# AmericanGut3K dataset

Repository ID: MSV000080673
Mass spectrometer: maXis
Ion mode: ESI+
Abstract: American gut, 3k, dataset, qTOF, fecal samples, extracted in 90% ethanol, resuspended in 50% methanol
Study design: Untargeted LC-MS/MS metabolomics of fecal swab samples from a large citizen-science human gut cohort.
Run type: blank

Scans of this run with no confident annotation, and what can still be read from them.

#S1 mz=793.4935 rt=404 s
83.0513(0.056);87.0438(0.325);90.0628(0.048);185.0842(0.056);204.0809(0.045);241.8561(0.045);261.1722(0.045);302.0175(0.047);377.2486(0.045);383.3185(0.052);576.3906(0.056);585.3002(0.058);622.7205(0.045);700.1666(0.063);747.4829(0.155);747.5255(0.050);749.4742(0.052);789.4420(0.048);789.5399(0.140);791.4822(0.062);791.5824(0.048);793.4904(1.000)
Composition C38H74NaO15+; not identified further. Another ion of the same compound would help confirm this.

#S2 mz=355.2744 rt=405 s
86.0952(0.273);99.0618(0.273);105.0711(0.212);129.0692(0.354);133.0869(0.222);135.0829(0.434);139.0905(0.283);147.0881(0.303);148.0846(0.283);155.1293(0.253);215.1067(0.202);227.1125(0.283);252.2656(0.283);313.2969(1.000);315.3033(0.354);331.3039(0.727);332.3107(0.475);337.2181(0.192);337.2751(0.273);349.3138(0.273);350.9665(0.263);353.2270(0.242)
By mass alone: 129.0692 C10H9+, 86.0952 C5H12N+. Possible markers: 86.0952 (leucine or isoleucine immonium).

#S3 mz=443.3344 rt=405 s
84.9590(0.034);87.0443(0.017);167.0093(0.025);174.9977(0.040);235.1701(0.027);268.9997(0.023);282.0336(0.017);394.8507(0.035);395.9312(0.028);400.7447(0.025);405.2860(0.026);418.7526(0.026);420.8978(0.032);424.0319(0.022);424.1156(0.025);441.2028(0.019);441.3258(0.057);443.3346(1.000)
Composition C23H48NaO6+; not identified further. Another ion of the same compound would help confirm this.

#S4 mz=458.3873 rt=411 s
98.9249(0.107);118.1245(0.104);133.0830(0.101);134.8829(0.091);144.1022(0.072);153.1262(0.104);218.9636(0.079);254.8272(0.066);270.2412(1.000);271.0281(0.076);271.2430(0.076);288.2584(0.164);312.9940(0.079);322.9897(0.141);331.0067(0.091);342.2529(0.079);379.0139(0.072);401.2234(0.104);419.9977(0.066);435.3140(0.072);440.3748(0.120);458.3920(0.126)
Neutral losses: H2O to 440.3748. By mass alone: 144.1022 C7H14NO2+.

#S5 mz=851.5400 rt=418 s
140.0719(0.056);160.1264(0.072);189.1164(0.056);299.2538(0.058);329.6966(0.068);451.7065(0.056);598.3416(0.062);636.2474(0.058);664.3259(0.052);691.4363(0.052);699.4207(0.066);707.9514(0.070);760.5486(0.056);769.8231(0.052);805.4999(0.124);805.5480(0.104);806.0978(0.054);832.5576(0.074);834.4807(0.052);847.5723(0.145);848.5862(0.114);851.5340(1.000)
Neutral losses: C2H6O to 805.4999.

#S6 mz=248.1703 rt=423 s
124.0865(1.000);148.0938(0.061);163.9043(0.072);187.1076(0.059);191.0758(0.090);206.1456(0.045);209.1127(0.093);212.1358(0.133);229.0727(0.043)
Best ion formula, uncertain: C12H19N6+. What was isolated is the M+1 isotope of that ion. (p = 0.64)

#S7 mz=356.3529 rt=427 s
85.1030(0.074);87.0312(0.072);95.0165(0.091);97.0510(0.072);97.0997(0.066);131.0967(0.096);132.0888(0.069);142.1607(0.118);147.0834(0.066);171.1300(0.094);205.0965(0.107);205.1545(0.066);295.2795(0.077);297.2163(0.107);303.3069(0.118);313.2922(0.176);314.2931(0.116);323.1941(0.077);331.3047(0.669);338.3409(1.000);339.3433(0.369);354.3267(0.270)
Composition C22H46NO2+; not identified further. Some main peaks are unassigned, so the spectrum may be mixed.

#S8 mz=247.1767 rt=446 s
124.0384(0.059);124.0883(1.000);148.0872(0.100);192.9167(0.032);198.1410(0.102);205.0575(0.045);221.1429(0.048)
Candidate ion formulas, none certain: C10H23N4O3+ (63% of fragment height).
